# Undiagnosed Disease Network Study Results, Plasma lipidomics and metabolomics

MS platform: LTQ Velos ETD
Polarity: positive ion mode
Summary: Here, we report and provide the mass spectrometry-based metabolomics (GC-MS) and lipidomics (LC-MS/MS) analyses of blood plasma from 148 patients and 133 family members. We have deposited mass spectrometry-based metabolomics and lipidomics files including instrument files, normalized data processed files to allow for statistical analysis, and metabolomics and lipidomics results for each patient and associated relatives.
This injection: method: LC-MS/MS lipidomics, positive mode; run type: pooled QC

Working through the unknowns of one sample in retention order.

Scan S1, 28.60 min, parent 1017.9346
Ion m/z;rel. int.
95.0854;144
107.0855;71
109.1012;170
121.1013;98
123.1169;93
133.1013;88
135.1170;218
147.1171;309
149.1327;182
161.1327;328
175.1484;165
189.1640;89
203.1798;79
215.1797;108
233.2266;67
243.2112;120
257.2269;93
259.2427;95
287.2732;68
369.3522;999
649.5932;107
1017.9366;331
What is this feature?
Small ions: 161.1327 C12H17+, 149.1327 C11H17+, 147.1171 C11H15+, 135.1170 C10H15+, 133.1013 C10H13+, 123.1169 C9H15+, 121.1013 C9H13+, 109.1012 C8H13+, 107.0855 C8H11+, 95.0854 C7H11+. No formula scored well. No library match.

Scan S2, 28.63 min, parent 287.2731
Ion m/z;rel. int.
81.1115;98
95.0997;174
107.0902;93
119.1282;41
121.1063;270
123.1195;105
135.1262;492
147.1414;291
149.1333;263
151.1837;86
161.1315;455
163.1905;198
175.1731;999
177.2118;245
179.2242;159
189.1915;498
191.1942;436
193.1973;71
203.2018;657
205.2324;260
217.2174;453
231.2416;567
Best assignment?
Ion formula C21H35+; adduct and structure open. This scan alone may not settle the call. Much of the strong signal is not assigned to this ion.

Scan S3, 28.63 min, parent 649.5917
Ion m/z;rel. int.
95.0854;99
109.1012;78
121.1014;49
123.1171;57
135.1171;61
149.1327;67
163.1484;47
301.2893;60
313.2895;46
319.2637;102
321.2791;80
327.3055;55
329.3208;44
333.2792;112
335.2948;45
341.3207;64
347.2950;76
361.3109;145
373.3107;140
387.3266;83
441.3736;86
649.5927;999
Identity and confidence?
A weak lead: CE 18:2, C45H76O2, [M+H]+.
Assigned peaks: 95.0854 = C7H11+; 109.1012 = C8H13+; 121.1014 = C9H13+; 123.1171 = C9H15+; 135.1171 = C10H15+; 149.1327 = C11H17+; 163.1484 = C12H19+; 301.2893 = C22H37+; 313.2895 = C23H37+; 319.2637 = C21H35O2+; 321.2791 = C21H37O2+; 327.3055 = C24H39+; 329.3208 = C24H41+; 333.2792 = C22H37O2+; 335.2948 = C22H39O2+; 341.3207 = C25H41+; 347.2950 = C23H39O2+; 361.3109 = C24H41O2+; 373.3107 = C25H41O2+; 387.3266 = C26H43O2+; 441.3736 = C30H49O2+; 649.5927 = C45H77O2+ (precursor)

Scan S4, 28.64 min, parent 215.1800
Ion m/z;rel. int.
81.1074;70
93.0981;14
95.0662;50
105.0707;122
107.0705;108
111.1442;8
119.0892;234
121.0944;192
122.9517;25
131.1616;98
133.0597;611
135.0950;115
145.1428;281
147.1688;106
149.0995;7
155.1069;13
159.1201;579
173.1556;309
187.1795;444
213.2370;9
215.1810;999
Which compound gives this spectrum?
Small ions: 105.0707 C8H9+. No formula scored well. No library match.

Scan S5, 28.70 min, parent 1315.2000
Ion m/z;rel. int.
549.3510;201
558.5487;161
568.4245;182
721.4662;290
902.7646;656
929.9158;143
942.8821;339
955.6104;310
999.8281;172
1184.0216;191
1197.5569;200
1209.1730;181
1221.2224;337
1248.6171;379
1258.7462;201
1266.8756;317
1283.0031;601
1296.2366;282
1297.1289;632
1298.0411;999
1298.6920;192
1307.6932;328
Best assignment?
Ion formula C90H156NO4+; adduct and structure open. This ion alone may not settle the call.

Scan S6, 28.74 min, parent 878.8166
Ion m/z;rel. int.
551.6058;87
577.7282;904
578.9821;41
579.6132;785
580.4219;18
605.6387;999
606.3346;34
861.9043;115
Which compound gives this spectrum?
Tentative composition C55H108NO6+. This scan alone may not settle the call.

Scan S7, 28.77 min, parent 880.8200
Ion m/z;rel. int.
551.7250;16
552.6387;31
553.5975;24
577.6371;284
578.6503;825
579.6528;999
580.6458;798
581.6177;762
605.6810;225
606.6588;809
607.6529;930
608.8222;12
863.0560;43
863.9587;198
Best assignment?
Tentative composition C55H108NO6+. The selected precursor is its M+2 isotope peak.

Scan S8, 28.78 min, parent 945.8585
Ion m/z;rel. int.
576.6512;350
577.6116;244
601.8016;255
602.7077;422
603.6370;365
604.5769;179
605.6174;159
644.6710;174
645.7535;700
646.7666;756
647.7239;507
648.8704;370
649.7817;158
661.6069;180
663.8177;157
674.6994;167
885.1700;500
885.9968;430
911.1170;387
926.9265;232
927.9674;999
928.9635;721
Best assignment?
Tentative composition C59H113N2O6+. This ion alone may not settle the call.

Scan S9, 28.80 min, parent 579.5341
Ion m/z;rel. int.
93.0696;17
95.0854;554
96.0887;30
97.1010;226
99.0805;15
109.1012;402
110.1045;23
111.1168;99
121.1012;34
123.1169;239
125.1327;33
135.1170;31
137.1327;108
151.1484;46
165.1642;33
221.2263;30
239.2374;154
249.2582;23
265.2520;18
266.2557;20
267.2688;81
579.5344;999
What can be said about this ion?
Tentative composition C37H71O4+.
Assigned peaks: 95.0854 = C7H11+; 97.1010 = C7H13+; 109.1012 = C8H13+; 111.1168 = C8H15+; 121.1012 = C9H13+; 123.1169 = C9H15+; 125.1327 = C9H17+; 135.1170 = C10H15+; 137.1327 = C10H17+; 151.1484 = C11H19+; 165.1642 = C12H21+; 221.2263 = C16H29+; 239.2374 = C16H31O+; 249.2582 = C18H33+; 267.2688 = C18H35O+; 579.5344 = C37H71O4+ (precursor)

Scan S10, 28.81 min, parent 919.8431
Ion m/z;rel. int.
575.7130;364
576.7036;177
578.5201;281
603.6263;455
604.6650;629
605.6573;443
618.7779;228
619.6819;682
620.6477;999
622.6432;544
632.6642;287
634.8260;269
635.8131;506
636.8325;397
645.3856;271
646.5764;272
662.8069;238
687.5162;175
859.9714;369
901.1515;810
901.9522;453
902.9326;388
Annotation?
Tentative composition C57H111N2O6+. This ion alone may not settle the call.

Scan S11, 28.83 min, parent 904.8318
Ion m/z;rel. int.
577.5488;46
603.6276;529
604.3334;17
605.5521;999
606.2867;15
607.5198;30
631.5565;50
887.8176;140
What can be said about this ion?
Tentative composition C57H110NO6+.
Assigned peaks: 605.5521 = C39H73O4+

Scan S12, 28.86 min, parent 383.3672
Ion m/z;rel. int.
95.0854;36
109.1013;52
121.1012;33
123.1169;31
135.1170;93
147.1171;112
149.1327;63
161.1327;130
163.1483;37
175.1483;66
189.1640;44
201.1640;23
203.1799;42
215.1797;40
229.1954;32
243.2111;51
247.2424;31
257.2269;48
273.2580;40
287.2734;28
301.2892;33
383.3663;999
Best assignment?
Ion formula C28H47+; adduct and structure open.
Possible structures (probability): 0.30 Campesterol, CC(C)C(C)CCC(C)C1CCC2C3CC=C4CC(O)CCC4(C)C3CCC12C as [M+H-H2O]+; 0.04 6alpha-hydroxycampestanol, CC(C)C(C)CCC(C)C1CCC2C3CC(O)C4CC(O)CCC4(C)C3CCC12C as [M+H-2H2O]+; 0.66 other
Assigned peaks: 95.0854 = C7H11+; 109.1013 = C8H13+; 121.1012 = C9H13+; 123.1169 = C9H15+; 135.1170 = C10H15+; 147.1171 = C11H15+; 149.1327 = C11H17+; 161.1327 = C12H17+; 163.1483 = C12H19+; 175.1483 = C13H19+; 189.1640 = C14H21+; 201.1640 = C15H21+; 203.1799 = C15H23+; 215.1797 = C16H23+; 229.1954 = C17H25+; 243.2111 = C18H27+; 247.2424 = C18H31+; 257.2269 = C19H29+; 273.2580 = C20H33+; 287.2734 = C21H35+; 301.2892 = C22H37+; 383.3663 = C28H47+ (precursor)

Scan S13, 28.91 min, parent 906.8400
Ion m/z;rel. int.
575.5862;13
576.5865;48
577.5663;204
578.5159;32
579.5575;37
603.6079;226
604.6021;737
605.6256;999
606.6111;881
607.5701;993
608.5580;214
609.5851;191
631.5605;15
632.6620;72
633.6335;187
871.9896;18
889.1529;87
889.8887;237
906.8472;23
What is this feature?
Tentative composition C57H110NO6+. The selected precursor is its M+2 isotope peak.

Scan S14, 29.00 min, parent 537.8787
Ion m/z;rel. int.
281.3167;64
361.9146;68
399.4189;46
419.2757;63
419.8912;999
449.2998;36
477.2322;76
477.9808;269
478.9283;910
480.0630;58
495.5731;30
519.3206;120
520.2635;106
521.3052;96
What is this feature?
Likely inorganic or metal-containing ion.

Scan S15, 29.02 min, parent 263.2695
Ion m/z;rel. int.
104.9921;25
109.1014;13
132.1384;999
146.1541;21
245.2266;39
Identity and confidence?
Tentative composition C14H35N2O2+.
Assigned peaks: 132.1384 = C7H18NO+
